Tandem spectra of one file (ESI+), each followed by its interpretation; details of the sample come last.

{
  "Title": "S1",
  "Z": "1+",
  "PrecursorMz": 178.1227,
  "ms2": [[58.0656,0.169,"C3H8N+"],[73.0287,0.050],[91.0542,0.098,"C7H7+ (C4H9NO lost)"],[105.0335,0.070,"C7H5O+ (C4H11N lost)"],[119.0492,0.471,"C8H7O+ (C3H9N lost)"],[120.0526,0.041],[128.9508,0.080],[135.9452,0.042],[146.9613,0.055],[178.1226,1.000,"precursor"]]
}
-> C11H16NO+; most likely C11H16NO as [M]+. No structure assigned. Confidence 0.84. Retention 1.6 min.
Chance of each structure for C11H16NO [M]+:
trimethyl(phenacyl)azanium, C[N+](C)(C)CC(=O)c1ccccc1, p=53%
none of these, p=47%

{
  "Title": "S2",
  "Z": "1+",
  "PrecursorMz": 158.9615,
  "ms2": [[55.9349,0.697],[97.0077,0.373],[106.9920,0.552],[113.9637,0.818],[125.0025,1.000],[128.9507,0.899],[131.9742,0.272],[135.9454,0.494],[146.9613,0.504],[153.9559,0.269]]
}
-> Likely inorganic or metal-containing ion. Confidence 0.80. Retention 1.6 min.

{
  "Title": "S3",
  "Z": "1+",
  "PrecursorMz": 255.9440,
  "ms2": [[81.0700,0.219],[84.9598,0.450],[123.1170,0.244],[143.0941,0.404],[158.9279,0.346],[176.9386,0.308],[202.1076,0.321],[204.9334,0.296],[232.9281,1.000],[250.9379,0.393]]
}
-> Likely inorganic or metal-containing ion. A better scan would help confirm this. Confidence 0.78. Retention 1.6 min.

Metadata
Instrument: Q Exactive
Run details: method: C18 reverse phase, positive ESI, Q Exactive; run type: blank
Keywords: SEED, untargeted metabolomics, fecal
MassIVE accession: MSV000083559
